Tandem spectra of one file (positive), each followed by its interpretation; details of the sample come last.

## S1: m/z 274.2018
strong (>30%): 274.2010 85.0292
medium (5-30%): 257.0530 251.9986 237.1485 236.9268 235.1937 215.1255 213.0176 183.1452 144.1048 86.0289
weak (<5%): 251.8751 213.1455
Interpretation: Tentative composition C14H28NO4+. Eluted at 293 s.

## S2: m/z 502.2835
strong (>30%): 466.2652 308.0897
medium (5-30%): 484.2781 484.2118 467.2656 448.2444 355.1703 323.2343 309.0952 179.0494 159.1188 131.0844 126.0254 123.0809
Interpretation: Tentative composition C25H44NO7S+. Likely class: Steroids and steroid derivatives. (p = 0.82). Eluted at 297 s.
Possible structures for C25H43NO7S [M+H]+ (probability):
- CC(CC(=O)NCCS(=O)(=O)O)C1CCC2C3C(O)CC4CC(O)CCC4(C)C3CC(O)C12C: 0.06
- CC(CCC(=O)NCS(=O)(=O)O)C1CCC2C3C(O)CC4CC(O)CCC4(C)C3CC(O)C12C: 0.04
- CC12CCC(O)CC1CC(O)C1C2CC(O)C2(C)C(CCCC(=O)NCCS(=O)(=O)O)CCC12: 0.04
- none of these: 0.86

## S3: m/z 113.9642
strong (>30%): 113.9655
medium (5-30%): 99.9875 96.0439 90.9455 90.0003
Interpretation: Probably not a sample metabolite as such: iron adduct ion, FeC2H4NO+. A better scan would help confirm this. (p = 0.92). Eluted at 297 s.

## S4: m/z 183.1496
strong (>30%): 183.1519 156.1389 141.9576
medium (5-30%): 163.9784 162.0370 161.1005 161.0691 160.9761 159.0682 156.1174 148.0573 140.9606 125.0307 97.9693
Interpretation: Mass differences fit HCN to 156.1389. Small ions: 156.1389 C9H18NO+. Eluted at 299 s.

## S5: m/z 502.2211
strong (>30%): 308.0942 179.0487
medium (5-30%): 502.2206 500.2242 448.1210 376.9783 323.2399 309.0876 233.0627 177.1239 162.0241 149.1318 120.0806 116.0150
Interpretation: Tentative composition C22H36N3O8S+. Likely class: Carboxylic acids and derivatives. (p = 0.55). Eluted at 300 s.

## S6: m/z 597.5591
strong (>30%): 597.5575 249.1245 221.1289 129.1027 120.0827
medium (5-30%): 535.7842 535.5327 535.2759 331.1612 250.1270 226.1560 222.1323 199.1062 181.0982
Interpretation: Small ions: 129.1027 C6H13N2O+. Eluted at 300 s.

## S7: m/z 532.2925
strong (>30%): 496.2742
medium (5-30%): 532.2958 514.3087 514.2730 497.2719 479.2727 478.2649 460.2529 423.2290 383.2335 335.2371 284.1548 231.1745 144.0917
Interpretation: Tentative composition C26H46NO8S+. A better scan would help confirm this. (p = 0.77). Eluted at 301 s.
Possible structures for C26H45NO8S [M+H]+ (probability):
- CC(CCC(=O)NCCS(=O)(=O)O)C1CCC2(O)C3C(O)CC4CC(O)CC(O)C4(C)C3CCC12C: 0.07
- CCC12CCC(O)CC1C(O)C(O)C1C3CCC(C(C)CCC(=O)NCCS(=O)(=O)O)C3C(O)CC12: 0.03
- CC(CC(O)C(=O)NCCS(=O)(=O)O)C1CC(O)C2C3C(O)CC4CC(O)CCC4(C)C3CCC12C: 0.03
- none of these: 0.87

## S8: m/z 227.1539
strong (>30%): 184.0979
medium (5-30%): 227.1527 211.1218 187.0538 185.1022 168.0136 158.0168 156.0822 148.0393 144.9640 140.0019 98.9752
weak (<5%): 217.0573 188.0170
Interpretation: [M+H]+ of C15H18N2; best candidate, uncertain: N-Isopropyl-N-phenyl-p-phenylenediamine, CC(C)Nc1ccc(Nc2ccccc2)cc1. A better scan would help confirm this. (p = 0.54). Eluted at 303 s.
Possible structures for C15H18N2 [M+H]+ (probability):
- N-Isopropyl-N-phenyl-p-phenylenediamine, CC(C)Nc1ccc(Nc2ccccc2)cc1: 0.54
- 4-N-phenyl-4-N-propan-2-ylbenzene-1,4-diamine, CC(C)N(c1ccccc1)c1ccc(N)cc1: 0.07
- none of these: 0.39

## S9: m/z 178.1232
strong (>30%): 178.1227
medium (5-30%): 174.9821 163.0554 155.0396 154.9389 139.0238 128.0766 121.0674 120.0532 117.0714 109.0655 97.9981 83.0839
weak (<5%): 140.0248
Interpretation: Tentative composition C11H16NO+. A better scan would help confirm this. Eluted at 305 s.

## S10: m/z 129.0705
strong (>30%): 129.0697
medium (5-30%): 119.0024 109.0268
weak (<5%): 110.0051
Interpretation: Tentative composition C10H9+. May be an in-source fragment. Eluted at 317 s.

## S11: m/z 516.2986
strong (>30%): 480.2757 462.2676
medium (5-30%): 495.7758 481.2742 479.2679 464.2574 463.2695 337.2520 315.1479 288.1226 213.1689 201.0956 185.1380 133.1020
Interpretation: Mass differences fit 2 H2O to 480.2757, 3 H2O to 462.2676. Ion C26H46NO7S+, likely [M+H]+ of C26H45NO7S; structure open. Likely class: Steroids and steroid derivatives. (p = 0.99). Eluted at 317 s.
Possible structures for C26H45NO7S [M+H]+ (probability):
- taurohyocholic acid, CC(CCC(=O)NCCS(=O)(=O)O)C1CCC2C3C(O)C(O)C4CC(O)CCC4(C)C3CCC12C: 0.07
- CC(CCC(=O)NCCS(=O)(=O)O)C1CCC2C3(O)CCC4CC(O)CCC4(C)C3CC(O)C12C: 0.06
- none of these: 0.87

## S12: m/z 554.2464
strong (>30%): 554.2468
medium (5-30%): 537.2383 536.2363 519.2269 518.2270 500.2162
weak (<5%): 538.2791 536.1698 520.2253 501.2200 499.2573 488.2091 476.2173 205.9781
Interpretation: Mass differences fit H2O to 536.2363, 2 H2O to 518.2270, 3 H2O to 500.2162. Eluted at 321 s.

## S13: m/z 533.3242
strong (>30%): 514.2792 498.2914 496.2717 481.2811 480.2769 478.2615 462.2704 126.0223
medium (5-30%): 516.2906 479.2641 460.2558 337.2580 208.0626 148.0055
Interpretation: Tentatively Taurocholic acid, CC(CCC(=O)NCCS(=O)(=O)O)C1CCC2C3C(O)CC4CC(O)CCC4(C)C3CC(O)C12C or a related isomer (C26H45NO7S, [M+NH4]+). Eluted at 330 s.

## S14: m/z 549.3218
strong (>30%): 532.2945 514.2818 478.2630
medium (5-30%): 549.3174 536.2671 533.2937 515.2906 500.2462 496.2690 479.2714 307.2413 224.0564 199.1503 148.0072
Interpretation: Mass differences fit NH3 to 532.2945, H2O + NH3 to 514.2818. Tentative composition C26H49N2O8S+. (p = 0.61). Eluted at 331 s.
Possible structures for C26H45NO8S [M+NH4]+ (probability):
- CC(CC(O)C(=O)NCCS(=O)(=O)O)C1CCC2C3C(O)CC4CC(O)CCC4(C)C3CC(O)C12C: 0.23
- none of these: 0.77

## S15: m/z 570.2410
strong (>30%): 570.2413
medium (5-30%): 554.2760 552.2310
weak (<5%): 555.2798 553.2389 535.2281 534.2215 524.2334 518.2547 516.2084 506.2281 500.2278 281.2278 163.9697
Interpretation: Mass differences fit H2O to 552.2310, 2 H2O to 534.2215, CH2O2 to 524.2334, 3 H2O to 516.2084. Eluted at 332 s.

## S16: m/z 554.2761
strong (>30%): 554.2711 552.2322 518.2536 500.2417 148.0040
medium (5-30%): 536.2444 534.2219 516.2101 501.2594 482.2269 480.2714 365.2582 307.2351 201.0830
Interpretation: Mass differences fit 2 H2O to 518.2536, 3 H2O to 500.2417. Ion C26H45NNaO8S+, likely [M+Na]+ of C26H45NO8S; structure open. Likely class: Steroids and steroid derivatives. (p = 0.98). Eluted at 333 s.
Possible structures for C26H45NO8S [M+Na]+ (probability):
- CC(CC(O)C(=O)NCCS(=O)(=O)O)C1CCC2C3C(O)C(O)C4CC(O)CCC4(C)C3CCC12C (in silico): 0.07
- CC(CCC(=O)NCCS(=O)(=O)O)C1CCC2C3C(O)CC4C(O)C(O)CCC4(C)C3CC(O)C12C: 0.07
- CC(CC(O)C(=O)NCCS(=O)(=O)O)C1CC(O)C2C3C(O)CC4CC(O)CCC4(C)C3CCC12C: 0.07
- CC(CC(O)C(=O)NCCS(=O)(=O)O)C1CCC2C3C(O)CC4CC(O)CCC4(C)C3CC(O)C12C: 0.04
- none of these: 0.75

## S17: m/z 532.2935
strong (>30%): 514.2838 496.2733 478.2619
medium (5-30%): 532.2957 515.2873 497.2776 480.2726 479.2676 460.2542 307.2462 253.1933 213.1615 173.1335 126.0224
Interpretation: Mass differences fit H2O to 514.2838, 2 H2O to 496.2733, 3 H2O to 478.2619. Tentatively CC(CC(O)C(=O)NCCS(=O)(=O)O)C1CCC2C3C(O)CC4CC(O)CCC4(C)C3CC(O)C12C or a related isomer (C26H45NO8S, [M+H]+). Likely class: Steroids and steroid derivatives. (p = 0.51). Eluted at 334 s.
Possible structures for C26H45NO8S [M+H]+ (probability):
- CC(CC(O)C(=O)NCCS(=O)(=O)O)C1CCC2C3C(O)CC4CC(O)CCC4(C)C3CC(O)C12C: 0.31
- CC(CC(O)C(=O)NCCS(=O)(=O)O)C1CC(O)C2C3C(O)CC4CC(O)CCC4(C)C3CCC12C: 0.03
- none of these: 0.66

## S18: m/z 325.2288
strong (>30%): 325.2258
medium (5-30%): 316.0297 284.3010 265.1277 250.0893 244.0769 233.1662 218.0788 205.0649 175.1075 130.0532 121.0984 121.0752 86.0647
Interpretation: Tentative composition C21H29N2O+. A better scan would help confirm this. Eluted at 335 s.

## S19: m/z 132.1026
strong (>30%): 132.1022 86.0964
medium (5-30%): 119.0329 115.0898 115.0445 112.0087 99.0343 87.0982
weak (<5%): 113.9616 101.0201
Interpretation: Mass differences fit CH2O2 to 86.0964. Composition C6H14NO2+; not identified further. A better scan would help confirm this. Eluted at 335 s.

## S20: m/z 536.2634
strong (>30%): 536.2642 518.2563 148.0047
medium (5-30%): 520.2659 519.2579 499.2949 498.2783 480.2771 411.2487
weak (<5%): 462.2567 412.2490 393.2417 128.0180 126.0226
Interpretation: Tentatively CC(CCC(=O)NCCS(=O)(=O)O)C1CCC2C3C(O)CC4CC(O)CCC4(C)C3CC(=O)C12C or a related isomer (C26H43NO7S, [M+Na]+). Likely class: Steroids and steroid derivatives. (p = 0.59). Eluted at 337 s.

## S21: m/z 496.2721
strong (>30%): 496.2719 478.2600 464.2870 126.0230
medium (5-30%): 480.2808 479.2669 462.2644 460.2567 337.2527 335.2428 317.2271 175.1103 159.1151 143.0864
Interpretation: Mass differences fit H2O to 478.2600. Composition C26H42NO6S+; not identified further. Eluted at 339 s.

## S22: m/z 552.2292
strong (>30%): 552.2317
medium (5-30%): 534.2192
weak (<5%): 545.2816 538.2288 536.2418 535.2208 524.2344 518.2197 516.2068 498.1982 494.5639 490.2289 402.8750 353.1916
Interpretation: Mass differences fit H2O to 534.2192, CO to 524.2344, 2 H2O to 516.2068, 3 H2O to 498.1982. Eluted at 339 s.

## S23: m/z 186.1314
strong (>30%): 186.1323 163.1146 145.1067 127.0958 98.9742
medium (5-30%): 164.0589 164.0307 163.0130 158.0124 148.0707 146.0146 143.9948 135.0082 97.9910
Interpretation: Small ions: 145.1067 C5H13N4O+. Eluted at 342 s.

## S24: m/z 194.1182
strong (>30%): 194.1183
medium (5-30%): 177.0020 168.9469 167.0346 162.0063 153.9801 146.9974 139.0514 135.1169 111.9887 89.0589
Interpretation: Tentative composition C11H16NO2+. A better scan would help confirm this. Eluted at 343 s.

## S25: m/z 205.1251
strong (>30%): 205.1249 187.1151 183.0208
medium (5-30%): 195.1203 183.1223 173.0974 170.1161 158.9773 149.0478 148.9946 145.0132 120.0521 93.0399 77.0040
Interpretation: Mass differences fit H2O to 187.1151, CH4O to 173.0974. Tentative composition C10H21O2S+. Eluted at 345 s.

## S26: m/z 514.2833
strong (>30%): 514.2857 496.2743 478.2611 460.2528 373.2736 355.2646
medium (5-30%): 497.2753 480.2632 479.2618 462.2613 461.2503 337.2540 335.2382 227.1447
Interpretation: Mass differences fit H2O to 496.2743, 2 H2O to 478.2611, 3 H2O to 460.2528. Tentative composition C26H44NO7S+. (p = 0.68). Eluted at 350 s.

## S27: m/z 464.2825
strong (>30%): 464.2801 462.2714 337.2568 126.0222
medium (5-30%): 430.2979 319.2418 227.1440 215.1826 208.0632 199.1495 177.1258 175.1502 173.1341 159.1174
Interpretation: Tentative composition C26H42NO4S+. A better scan would help confirm this. (p = 0.85). Eluted at 351 s.

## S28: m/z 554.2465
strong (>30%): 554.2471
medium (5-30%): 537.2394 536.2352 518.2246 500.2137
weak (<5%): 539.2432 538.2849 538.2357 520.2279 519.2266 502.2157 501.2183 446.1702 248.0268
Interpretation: Mass differences fit H2O to 536.2352, 2 H2O to 518.2246, 3 H2O to 500.2137. Eluted at 354 s.

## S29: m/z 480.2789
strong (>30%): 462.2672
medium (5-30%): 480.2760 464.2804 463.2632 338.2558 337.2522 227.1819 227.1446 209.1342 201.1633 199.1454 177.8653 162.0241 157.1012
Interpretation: Mass differences fit H2O to 462.2672. Tentative composition C26H42NO5S+. Likely class: Steroids and steroid derivatives. (p = 0.80). Eluted at 357 s.

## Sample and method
Organism or sample type: Mus musculus
Acquired on: maXis
Sample metadata: health: autism spectrum disorder model
Study: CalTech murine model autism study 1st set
